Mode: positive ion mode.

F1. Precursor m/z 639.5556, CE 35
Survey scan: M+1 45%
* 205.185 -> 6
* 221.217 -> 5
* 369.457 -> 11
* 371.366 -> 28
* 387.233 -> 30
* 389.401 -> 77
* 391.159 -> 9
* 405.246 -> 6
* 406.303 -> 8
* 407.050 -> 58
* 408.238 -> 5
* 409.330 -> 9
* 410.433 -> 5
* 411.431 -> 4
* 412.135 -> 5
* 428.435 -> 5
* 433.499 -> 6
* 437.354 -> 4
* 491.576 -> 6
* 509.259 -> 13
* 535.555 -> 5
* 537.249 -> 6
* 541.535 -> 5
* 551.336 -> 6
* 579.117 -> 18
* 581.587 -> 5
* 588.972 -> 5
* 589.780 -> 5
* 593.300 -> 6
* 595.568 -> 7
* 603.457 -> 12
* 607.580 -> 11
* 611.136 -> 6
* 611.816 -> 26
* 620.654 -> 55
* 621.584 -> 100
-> Ion formula probably C39H75O6+. A better scan would help confirm this. Some main peaks are unassigned, so the spectrum may be mixed. Retention time: 98.1 min.

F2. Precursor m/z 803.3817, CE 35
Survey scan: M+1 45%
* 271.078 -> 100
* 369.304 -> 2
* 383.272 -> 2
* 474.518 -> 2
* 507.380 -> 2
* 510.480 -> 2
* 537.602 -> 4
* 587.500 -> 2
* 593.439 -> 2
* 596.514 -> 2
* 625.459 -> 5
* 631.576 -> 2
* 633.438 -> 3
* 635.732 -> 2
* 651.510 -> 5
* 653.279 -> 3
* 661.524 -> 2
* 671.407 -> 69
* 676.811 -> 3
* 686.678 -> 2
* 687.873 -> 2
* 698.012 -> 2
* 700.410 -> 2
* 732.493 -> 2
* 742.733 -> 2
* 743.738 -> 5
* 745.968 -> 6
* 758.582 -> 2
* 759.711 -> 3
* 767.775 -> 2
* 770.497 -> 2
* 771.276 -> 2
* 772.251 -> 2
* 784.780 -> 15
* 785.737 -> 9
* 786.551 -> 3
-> Ion formula probably C40H60NaO15+. Confidence 0.54. Retention time: 97.7 min.

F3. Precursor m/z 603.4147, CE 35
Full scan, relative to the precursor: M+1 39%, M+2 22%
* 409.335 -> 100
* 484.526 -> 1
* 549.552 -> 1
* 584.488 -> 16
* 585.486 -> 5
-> Tentative formulas, best first: C38H55N2O4+, score 0.08. Retention time: 97.2 min.

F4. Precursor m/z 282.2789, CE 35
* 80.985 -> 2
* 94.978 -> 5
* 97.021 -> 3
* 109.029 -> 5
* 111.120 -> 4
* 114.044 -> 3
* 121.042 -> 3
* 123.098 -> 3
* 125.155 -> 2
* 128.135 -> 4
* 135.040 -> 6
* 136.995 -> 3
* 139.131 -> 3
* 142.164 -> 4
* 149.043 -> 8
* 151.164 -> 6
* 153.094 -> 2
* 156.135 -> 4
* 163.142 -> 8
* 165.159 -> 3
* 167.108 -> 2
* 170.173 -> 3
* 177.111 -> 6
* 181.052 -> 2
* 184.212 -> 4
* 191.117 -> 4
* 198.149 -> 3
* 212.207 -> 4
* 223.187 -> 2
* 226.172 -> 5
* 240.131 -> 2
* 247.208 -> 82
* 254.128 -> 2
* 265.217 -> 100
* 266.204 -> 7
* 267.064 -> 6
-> Ion formula probably C18H36NO+. Some main peaks are unassigned, so the spectrum may be mixed. Retention time: 98.4 min.

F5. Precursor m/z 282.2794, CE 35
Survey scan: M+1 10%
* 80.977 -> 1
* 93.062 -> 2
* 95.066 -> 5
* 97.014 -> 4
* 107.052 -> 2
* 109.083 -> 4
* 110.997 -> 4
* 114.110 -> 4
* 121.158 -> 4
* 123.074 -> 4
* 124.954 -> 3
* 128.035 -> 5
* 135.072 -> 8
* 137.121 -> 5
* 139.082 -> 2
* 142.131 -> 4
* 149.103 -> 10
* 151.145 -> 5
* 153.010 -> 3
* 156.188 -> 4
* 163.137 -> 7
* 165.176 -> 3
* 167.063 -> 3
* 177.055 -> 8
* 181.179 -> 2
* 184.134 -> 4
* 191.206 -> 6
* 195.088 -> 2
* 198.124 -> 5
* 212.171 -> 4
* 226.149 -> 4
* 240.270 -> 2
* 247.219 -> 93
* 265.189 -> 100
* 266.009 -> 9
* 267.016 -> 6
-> Ion formula probably C18H36NO+. A better scan would help confirm this. Some main peaks are unassigned, so the spectrum may be mixed. Retention time: 98.9 min.

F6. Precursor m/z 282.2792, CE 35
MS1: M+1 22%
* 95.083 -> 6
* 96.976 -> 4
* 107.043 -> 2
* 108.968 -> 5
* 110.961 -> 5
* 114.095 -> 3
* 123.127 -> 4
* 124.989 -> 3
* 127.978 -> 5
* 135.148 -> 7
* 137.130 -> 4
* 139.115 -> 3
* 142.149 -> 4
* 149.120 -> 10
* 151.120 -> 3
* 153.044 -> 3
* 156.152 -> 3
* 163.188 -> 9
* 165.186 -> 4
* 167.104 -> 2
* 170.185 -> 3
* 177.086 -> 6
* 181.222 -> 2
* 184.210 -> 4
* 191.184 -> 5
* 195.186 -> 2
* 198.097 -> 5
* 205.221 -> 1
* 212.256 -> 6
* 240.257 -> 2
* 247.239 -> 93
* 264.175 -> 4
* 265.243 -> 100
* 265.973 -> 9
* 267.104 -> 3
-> Ion formula probably C18H36NO+. A better scan would help confirm this. Some main peaks are unassigned, so the spectrum may be mixed. Retention time: 98.9 min.

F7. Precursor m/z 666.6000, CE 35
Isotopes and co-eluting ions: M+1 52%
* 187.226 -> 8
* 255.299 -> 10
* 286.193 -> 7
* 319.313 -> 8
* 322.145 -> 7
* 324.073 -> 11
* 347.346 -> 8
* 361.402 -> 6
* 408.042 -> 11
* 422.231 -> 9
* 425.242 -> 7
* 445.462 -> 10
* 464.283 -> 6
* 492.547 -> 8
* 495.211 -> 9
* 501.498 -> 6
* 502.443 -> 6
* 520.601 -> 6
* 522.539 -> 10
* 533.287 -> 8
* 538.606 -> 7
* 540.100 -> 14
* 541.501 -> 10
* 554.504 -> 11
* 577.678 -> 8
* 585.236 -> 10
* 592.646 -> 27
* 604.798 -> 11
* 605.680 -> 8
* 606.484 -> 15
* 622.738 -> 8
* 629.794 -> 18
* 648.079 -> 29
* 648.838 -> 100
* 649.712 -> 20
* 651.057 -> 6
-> Ion formula probably C41H80NO5+. A better scan would help confirm this. Some main peaks are unassigned, so the spectrum may be mixed. Retention time: 98.7 min.

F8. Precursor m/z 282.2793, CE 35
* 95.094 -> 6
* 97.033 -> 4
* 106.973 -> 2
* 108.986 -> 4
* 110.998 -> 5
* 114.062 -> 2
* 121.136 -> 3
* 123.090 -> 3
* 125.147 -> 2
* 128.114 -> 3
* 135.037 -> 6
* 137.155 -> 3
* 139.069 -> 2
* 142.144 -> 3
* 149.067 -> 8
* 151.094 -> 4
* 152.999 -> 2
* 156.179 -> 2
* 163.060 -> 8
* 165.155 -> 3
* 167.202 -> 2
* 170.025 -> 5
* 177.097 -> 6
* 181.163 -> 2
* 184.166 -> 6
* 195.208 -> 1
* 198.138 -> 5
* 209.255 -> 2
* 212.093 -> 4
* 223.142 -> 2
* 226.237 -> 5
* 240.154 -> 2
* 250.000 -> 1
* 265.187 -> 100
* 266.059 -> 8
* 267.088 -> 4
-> Ion formula probably C18H36NO+. A better scan would help confirm this. Some main peaks are unassigned, so the spectrum may be mixed. Retention time: 98.5 min.

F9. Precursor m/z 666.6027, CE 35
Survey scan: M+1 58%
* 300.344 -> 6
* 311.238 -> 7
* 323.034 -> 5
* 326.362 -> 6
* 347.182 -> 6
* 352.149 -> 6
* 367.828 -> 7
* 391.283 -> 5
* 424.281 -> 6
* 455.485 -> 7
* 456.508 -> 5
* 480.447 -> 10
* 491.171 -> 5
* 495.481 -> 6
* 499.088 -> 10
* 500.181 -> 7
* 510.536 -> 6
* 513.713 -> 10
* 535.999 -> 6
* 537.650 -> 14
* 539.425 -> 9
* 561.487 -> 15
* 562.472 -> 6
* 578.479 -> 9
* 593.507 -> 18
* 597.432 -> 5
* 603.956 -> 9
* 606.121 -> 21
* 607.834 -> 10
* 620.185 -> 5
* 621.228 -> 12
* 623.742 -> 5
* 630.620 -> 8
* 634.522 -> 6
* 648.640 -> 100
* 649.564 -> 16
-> Ion formula probably C41H80NO5+. A better scan would help confirm this. Some main peaks are unassigned, so the spectrum may be mixed. Retention time: 98.8 min.

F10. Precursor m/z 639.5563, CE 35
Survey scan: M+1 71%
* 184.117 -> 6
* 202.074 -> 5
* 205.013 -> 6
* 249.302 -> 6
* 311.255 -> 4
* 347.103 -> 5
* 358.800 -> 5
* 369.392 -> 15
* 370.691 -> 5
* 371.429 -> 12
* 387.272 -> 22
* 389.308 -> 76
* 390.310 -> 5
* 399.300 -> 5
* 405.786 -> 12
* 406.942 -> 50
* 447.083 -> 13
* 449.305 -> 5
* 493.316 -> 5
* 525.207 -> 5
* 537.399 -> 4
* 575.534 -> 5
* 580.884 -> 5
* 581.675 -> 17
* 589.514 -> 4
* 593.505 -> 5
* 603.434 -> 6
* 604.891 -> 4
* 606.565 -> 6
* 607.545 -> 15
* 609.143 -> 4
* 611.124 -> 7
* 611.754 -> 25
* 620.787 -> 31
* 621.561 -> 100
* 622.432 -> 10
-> Ion formula probably C39H75O6+. A better scan would help confirm this. Some main peaks are unassigned, so the spectrum may be mixed. Retention time: 98.7 min.

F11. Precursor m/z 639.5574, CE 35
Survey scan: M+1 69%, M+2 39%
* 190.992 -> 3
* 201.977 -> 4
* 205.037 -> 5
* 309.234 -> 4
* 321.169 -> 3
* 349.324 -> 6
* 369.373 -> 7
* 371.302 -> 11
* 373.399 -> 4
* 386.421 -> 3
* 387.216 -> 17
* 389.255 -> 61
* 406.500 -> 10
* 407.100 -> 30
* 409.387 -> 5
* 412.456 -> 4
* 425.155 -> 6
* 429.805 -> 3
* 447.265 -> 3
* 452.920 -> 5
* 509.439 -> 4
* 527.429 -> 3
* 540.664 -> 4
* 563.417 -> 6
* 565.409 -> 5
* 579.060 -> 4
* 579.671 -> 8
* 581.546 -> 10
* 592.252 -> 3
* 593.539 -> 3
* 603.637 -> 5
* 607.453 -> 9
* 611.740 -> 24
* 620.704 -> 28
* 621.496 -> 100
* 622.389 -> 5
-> Ion formula probably C39H75O6+. A better scan would help confirm this. Some main peaks are unassigned, so the spectrum may be mixed. Retention time: 98.6 min.

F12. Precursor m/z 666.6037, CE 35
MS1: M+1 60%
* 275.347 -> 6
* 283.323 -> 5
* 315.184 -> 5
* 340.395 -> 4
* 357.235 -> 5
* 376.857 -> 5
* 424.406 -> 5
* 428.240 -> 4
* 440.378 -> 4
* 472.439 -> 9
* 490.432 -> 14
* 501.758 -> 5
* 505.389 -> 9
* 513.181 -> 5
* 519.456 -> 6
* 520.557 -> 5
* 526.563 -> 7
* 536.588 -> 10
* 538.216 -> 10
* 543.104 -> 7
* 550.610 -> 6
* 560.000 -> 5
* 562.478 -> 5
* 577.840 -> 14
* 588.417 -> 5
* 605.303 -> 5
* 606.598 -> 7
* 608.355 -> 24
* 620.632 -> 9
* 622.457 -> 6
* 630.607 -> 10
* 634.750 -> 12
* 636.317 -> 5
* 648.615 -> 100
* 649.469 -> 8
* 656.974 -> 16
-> Ion formula probably C41H80NO5+. A better scan would help confirm this. Some main peaks are unassigned, so the spectrum may be mixed. Retention time: 98.3 min.

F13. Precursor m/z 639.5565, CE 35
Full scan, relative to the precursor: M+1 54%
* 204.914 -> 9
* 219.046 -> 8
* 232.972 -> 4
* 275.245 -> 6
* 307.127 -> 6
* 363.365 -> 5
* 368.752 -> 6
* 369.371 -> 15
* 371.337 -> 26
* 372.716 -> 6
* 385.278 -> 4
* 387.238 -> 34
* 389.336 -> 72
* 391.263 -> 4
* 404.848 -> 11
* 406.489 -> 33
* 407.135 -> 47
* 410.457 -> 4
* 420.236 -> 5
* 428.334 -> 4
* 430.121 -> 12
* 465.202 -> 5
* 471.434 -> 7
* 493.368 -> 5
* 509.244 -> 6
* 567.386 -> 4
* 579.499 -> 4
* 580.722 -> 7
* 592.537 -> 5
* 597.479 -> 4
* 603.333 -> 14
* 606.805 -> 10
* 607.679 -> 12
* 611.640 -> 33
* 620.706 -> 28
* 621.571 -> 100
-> Ion formula probably C39H75O6+. A better scan would help confirm this. Some main peaks are unassigned, so the spectrum may be mixed. Retention time: 98.1 min.

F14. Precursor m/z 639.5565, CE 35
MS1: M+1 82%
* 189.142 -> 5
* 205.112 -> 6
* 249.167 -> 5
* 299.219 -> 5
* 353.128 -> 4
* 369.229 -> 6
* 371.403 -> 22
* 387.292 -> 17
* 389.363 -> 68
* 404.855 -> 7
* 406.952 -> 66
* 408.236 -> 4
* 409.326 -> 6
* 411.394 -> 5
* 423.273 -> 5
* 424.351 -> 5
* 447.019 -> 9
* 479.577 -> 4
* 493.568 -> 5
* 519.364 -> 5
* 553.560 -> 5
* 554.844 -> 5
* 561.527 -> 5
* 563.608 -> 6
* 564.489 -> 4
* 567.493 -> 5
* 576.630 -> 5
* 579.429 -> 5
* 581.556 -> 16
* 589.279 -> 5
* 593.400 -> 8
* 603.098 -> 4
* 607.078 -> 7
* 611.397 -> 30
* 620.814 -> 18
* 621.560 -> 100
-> Ion formula probably C39H75O6+. A better scan would help confirm this. Some main peaks are unassigned, so the spectrum may be mixed. Retention time: 98.7 min.

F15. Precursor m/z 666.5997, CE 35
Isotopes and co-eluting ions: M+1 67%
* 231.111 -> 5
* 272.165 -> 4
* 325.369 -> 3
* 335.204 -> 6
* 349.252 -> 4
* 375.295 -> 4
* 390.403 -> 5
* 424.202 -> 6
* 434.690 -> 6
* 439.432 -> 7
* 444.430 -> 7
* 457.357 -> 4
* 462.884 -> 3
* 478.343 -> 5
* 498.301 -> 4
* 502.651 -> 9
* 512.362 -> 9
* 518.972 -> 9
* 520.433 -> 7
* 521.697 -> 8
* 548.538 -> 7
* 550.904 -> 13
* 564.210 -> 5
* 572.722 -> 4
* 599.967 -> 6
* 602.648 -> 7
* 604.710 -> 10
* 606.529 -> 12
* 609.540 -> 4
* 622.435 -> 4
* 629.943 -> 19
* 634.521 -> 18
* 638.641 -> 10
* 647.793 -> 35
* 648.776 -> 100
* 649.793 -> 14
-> Ion formula probably C41H80NO5+. A better scan would help confirm this. Some main peaks are unassigned, so the spectrum may be mixed. Retention time: 98.9 min.

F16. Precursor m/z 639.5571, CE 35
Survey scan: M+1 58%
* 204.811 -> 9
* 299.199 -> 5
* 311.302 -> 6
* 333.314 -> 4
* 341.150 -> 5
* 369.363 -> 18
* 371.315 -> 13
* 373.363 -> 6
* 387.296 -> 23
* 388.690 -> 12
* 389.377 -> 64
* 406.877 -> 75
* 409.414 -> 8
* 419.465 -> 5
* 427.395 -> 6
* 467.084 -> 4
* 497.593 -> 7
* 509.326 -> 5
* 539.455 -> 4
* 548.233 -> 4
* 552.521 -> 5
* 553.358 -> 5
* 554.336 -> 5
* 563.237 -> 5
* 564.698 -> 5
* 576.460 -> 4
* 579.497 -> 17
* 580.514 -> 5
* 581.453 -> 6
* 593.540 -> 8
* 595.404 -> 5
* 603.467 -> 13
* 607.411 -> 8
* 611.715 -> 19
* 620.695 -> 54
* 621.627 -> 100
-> Ion formula probably C39H75O6+. A better scan would help confirm this. Some main peaks are unassigned, so the spectrum may be mixed. Retention time: 98.2 min.

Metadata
Listed for the study as a whole: Petroselinum crispum, blank sample
Mass spectrometer: LTQ-FT (Thermo Fisher Scientific)
Run details: treatment: cultivation shelf grown, 34S labeled; tissue: root; organism: Petroselinum crispum; cultivar: Paramount
Study: LC-MS analysis of parsley
